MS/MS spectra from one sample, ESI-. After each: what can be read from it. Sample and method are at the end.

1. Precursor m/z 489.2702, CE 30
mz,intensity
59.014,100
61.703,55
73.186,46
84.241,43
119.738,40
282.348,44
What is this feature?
Ion formula probably C24H41O10-. Another ion of the same compound would help confirm this. Some main peaks are unassigned, so the spectrum may be mixed. The spectrum may be mixed. Eluted at 7.9 min.

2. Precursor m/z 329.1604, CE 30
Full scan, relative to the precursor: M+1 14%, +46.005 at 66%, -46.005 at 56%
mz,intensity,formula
53.977,19,
59.014,100,C2H3O2-
74.075,21,
85.011,17,
87.009,29,C3H3O3-
89.032,20,
93.057,20,
99.879,19,
143.072,31,C7H11O3-
329.161,69,precursor
What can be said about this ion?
The ion is C16H25O7-. This scan alone may not settle the call. Eluted at 7.9 min.

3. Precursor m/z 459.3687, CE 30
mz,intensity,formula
57.035,16,C3H5O-
58.058,13,
59.014,100,C2H3O2-
97.065,21,C6H9O-
412.738,14,
435.717,17,
Annotation?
Ion formula probably C26H51O6-. The spectrum may be mixed. Eluted at 7.9 min.

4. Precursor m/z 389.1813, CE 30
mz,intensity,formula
59.014,100,C2H3O2-
61.060,5,
85.302,7,
87.009,6,C3H3O3-
153.687,5,
159.564,5,
227.331,5,
Annotation?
Ion formula probably C18H29O9-. The spectrum may be mixed. Eluted at 7.9 min.

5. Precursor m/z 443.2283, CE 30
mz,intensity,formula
52.161,25,
59.014,100,C2H3O2-
113.061,44,C6H9O2-
154.261,28,
252.450,29,
443.235,33,
What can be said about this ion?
The ion is C22H35O9-. Another ion of the same compound would help confirm this. The spectrum may be mixed. Eluted at 7.9 min.

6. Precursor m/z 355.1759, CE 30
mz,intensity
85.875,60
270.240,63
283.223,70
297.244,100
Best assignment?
Ion formula probably C18H27O7-. This scan alone may not settle the call. Some main peaks are unassigned, so the spectrum may be mixed. The spectrum may be mixed. Eluted at 7.9 min.

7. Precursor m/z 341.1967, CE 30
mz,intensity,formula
59.014,100,C2H3O2-
87.009,91,C3H3O3-
205.904,50,
287.213,50,
289.933,52,
Identity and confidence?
Ion formula probably C18H29O6-. The spectrum may be mixed. Eluted at 7.9 min.

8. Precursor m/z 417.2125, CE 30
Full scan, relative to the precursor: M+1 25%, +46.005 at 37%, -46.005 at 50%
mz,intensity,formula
59.014,100,C2H3O2-
76.341,10,
89.766,10,
95.051,11,C6H7O-
95.685,9,
357.189,12,
What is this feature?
Ion formula probably C20H33O9-. Eluted at 7.9 min.

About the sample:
Organism or sample type: Caenorhabditis elegans
Acquired on: Thermo Orbitrap ID-X Tribrid
Study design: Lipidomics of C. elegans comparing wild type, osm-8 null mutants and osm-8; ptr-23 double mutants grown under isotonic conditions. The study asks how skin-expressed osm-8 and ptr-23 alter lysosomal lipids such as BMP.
Method: negative mode lipidomics, C18
Medium: NGM plates with OP50, 51 mM NaCl
Time: day 1 adult
Material: whole worms (day 1 adults)
Genotype: wild type
Study: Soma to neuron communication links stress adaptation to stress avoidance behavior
